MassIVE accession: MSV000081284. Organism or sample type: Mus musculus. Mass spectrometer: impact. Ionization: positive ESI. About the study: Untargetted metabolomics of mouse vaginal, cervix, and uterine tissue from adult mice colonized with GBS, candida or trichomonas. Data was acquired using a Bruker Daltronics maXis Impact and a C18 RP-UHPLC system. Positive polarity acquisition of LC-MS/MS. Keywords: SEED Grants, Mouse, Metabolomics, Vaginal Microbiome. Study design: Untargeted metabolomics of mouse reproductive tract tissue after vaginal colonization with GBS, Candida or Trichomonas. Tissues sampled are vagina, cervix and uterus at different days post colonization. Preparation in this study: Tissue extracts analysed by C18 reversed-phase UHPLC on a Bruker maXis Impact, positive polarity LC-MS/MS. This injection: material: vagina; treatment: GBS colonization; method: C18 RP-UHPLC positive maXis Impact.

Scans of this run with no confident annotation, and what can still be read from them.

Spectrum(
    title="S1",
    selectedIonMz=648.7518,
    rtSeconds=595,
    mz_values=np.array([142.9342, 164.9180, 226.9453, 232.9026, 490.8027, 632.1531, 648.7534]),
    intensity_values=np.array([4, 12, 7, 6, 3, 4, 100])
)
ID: Likely inorganic or metal-containing ion.

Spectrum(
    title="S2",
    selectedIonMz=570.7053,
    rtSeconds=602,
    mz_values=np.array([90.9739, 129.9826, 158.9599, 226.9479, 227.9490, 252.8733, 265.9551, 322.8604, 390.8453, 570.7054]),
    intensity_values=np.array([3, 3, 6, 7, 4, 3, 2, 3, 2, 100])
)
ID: Likely inorganic or metal-containing ion.

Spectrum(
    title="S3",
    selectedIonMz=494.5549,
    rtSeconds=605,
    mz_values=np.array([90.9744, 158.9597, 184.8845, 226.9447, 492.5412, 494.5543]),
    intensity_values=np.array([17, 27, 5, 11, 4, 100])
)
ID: Likely inorganic or metal-containing ion.

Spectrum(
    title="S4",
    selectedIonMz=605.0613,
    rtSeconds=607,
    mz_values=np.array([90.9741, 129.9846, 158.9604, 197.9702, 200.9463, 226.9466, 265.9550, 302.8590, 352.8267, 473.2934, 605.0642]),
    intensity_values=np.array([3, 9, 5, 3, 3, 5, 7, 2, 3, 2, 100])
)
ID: Likely inorganic or metal-containing ion.

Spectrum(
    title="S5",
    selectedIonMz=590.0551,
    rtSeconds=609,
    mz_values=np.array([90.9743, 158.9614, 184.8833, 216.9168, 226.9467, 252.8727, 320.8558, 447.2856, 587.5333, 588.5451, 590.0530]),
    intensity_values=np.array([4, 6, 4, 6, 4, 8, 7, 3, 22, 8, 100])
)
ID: Likely inorganic or metal-containing ion.

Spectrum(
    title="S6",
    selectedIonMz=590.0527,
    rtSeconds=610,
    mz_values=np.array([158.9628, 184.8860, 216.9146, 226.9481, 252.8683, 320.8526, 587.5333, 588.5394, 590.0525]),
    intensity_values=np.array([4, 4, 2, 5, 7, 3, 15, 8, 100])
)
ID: Likely inorganic or metal-containing ion.

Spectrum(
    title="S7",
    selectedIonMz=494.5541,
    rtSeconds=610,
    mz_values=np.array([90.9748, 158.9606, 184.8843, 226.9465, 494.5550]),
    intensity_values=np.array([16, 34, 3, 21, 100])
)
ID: Likely inorganic or metal-containing ion.

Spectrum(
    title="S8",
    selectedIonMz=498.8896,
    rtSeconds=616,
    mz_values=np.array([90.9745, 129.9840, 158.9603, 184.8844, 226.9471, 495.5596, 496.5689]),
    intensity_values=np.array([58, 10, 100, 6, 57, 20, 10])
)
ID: Likely inorganic or metal-containing ion.

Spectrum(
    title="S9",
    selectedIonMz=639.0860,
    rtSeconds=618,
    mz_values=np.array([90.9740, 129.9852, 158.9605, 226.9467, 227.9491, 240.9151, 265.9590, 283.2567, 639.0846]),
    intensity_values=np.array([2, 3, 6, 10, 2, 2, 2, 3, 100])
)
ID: Likely inorganic or metal-containing ion.

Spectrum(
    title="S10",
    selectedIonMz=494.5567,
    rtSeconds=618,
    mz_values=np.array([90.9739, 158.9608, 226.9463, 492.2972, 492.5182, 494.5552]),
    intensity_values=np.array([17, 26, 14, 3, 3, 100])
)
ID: Likely inorganic or metal-containing ion.

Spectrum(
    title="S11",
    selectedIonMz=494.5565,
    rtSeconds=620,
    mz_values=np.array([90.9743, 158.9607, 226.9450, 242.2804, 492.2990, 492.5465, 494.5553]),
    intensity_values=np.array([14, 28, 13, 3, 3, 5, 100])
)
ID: Likely inorganic or metal-containing ion.

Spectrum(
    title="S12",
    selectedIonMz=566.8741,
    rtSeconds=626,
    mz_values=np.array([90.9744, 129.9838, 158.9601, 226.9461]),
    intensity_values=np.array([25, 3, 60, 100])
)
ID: Likely inorganic or metal-containing ion.

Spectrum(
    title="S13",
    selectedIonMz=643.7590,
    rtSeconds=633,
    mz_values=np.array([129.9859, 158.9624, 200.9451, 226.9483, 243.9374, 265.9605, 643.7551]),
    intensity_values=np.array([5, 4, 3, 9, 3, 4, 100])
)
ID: Likely inorganic or metal-containing ion.

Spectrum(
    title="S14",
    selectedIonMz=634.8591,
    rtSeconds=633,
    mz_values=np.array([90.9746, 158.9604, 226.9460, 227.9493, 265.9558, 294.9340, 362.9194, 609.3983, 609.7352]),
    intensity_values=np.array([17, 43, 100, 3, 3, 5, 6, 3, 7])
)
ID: Likely inorganic or metal-containing ion.

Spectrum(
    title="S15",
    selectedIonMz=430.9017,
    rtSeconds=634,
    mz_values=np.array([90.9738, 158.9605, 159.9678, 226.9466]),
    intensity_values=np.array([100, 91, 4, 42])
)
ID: Likely inorganic or metal-containing ion.

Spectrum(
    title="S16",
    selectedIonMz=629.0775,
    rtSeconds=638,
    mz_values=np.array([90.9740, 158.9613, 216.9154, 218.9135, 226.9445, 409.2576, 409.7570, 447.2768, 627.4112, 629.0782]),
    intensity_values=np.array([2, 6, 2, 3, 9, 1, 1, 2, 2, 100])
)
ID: Likely inorganic or metal-containing ion.

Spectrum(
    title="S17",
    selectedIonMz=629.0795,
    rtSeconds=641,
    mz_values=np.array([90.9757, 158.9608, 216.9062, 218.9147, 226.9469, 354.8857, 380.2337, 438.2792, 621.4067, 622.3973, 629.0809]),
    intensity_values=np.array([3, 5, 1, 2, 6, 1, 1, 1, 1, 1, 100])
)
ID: Likely inorganic or metal-containing ion.

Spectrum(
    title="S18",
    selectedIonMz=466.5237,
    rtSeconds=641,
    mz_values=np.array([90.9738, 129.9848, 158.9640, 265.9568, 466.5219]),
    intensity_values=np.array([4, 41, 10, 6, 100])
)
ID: Likely inorganic or metal-containing ion.

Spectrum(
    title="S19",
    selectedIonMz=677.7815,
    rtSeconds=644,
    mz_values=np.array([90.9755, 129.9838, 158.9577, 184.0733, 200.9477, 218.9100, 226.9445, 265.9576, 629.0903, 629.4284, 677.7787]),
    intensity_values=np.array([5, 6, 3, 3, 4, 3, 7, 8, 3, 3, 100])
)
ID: Likely inorganic or metal-containing ion.

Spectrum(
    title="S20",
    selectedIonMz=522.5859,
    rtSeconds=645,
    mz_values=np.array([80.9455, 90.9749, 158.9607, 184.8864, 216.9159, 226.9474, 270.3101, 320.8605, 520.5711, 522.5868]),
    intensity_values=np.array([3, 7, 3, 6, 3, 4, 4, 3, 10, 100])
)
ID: Likely inorganic or metal-containing ion.

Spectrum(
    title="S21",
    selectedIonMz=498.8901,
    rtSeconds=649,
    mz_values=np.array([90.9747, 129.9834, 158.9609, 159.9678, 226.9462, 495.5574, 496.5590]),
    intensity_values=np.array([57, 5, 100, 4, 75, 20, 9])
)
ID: Likely inorganic or metal-containing ion.

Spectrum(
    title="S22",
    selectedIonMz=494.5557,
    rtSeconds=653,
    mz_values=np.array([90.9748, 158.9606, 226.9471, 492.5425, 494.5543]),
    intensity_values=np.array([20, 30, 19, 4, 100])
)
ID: Likely inorganic or metal-containing ion.
